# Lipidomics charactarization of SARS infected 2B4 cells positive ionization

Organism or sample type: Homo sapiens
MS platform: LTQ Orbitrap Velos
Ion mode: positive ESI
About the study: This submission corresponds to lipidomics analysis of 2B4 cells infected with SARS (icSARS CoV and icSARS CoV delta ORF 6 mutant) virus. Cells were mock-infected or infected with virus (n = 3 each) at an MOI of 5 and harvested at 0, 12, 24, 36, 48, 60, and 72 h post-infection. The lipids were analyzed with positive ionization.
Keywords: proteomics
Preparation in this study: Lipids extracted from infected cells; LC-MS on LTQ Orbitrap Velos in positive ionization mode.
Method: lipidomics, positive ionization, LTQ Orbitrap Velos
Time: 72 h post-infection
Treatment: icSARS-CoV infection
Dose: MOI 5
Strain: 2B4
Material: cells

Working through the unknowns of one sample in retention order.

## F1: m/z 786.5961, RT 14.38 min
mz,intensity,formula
183.9912,100,C7H5O4P+•
769.4080,4,
768.3929,3,
601.5096,3,
751.3975,2,
Ion C44H85NO8P+, likely [M+NH4]+ of C44H81O8P; structure open. Class: Glycerophospholipids.

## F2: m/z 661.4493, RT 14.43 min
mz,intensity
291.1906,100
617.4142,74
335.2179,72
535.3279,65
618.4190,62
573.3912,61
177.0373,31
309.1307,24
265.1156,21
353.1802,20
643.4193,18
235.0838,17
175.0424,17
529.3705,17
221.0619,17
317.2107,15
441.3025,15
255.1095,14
Best ion formula, uncertain: C35H65O11+. A better scan would help confirm this. Much of the strong signal is not assigned to this ion.

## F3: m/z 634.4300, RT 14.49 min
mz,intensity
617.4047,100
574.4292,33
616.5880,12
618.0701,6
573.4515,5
Mass differences fit NH3 to 617.4047. Ranked ion formulas (unconfirmed): C33H64NO8S+ (score 0.21, explains 68%). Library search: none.

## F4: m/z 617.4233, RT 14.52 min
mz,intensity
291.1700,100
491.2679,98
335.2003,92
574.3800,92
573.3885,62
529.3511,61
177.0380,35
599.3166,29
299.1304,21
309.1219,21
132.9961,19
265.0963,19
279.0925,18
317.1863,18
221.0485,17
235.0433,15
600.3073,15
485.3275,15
Ion formula C33H61O10+; adduct and structure open. A better scan would help confirm this. Much of the strong signal is not assigned to this ion.

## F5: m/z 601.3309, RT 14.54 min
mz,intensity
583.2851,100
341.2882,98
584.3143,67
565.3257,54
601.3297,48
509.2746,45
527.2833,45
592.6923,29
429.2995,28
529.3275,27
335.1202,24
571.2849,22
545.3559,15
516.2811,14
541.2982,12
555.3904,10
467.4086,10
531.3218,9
Best ion formula, uncertain: C27H54O12P+. A better scan would help confirm this.

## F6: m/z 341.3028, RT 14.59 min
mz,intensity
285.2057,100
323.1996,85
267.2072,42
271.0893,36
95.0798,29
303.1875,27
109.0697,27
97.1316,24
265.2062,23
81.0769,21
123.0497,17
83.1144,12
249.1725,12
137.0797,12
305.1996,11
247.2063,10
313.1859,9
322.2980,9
Ion formula C21H41O3+; adduct and structure open. A better scan would help confirm this. Much of the strong signal is not assigned to this ion.

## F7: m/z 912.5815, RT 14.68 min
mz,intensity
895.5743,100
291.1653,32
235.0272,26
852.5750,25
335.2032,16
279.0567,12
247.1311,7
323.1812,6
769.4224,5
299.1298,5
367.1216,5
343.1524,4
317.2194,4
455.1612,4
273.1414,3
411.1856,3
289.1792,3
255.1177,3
Best ion formula, uncertain: C45H86NO17+. A better scan would help confirm this.

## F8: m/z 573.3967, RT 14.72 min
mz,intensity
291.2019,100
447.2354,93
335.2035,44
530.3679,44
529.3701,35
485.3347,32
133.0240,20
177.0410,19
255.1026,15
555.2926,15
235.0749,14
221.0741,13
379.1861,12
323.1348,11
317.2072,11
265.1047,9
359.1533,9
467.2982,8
Best ion formula, uncertain: C31H57O9+. A better scan would help confirm this. Much of the strong signal is not assigned to this ion.

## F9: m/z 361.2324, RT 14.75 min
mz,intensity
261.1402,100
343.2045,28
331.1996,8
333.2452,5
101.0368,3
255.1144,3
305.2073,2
Best ion formula, uncertain: C20H34NaO4+. This ion alone may not settle the call. Much of the strong signal is not assigned to this ion.

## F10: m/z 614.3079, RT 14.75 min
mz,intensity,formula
135.0797,100,C9H11O+
285.1470,99,C18H21O3+
133.0641,55,C9H9O+
173.0951,50,C12H13O+
597.2814,30,C37H41O7+ (NH3 lost)
219.1005,18,C13H15O3+
325.1781,16,C21H25O3+
419.2191,13,C27H31O4+
267.1364,8,C18H19O2+
313.1419,7,C19H21O4+
417.2031,6,C27H29O4+
457.2342,5,C30H33O4+
191.1054,4,C12H15O2+
179.0695,3,
353.1728,3,
107.0484,2,
105.0693,2,
227.1992,2,
[M+NH4]+ of C37H40O7; a weak lead is CC(C)(c1ccc(OCC(O)COc2ccc(Cc3ccc(OCC4CO4)cc3)cc2)cc1)c1ccc(OCC2CO2)cc1 or something close to it.

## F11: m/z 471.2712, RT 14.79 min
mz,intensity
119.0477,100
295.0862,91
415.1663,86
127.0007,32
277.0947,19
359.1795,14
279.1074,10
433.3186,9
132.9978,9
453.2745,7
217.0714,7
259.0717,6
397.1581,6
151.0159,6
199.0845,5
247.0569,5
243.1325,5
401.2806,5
Best ion formula, uncertain: C28H39O6+. A better scan would help confirm this. Much of the strong signal is not assigned to this ion.

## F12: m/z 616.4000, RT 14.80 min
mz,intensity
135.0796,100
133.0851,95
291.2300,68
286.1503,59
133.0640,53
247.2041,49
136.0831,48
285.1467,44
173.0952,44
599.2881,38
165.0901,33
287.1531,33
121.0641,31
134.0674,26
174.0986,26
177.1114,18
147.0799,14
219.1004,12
Small ions: 135.0796 C9H11O+, 133.0851 C6H13O3+, 121.0641 C8H9O+. No confident formula. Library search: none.

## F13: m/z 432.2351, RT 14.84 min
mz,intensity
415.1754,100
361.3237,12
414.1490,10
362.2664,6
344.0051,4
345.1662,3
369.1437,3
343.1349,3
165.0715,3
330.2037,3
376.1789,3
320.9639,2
Best ion formula, uncertain: C24H34NO6+. A better scan would help confirm this. Much of the strong signal is not assigned to this ion.

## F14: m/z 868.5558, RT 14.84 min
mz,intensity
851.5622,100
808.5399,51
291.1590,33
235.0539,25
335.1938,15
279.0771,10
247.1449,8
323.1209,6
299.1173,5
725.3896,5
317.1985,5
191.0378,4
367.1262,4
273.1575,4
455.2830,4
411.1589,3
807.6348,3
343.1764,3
Best ion formula, uncertain: C43H82NO16+. A better scan would help confirm this.

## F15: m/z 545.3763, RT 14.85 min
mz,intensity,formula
119.0849,100,C9H11+
133.0851,41,
359.2041,31,C18H31O7+
291.2303,31,C19H31O2+
165.0899,29,C10H13O2+
121.0641,17,C8H9O+
247.2035,14,C17H27O+
209.1158,12,C12H17O3+
177.1111,9,
133.0640,9,C9H9O+
184.0723,7,
485.3457,5,C27H49O7+ (CH4N2O lost)
271.1513,4,
147.0800,4,
335.2564,3,
146.9816,3,
171.1040,2,
237.8112,2,
Ion C28H53N2O8+, likely [M+NH4]+ of C28H49NO8; structure open.
Structure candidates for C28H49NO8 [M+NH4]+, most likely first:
  CCCCCCCCCc1ccc(OCCOCCOCCOCCOCCOCCOC(N)=O)cc1 (in silico) 0.16
  not listed 0.84
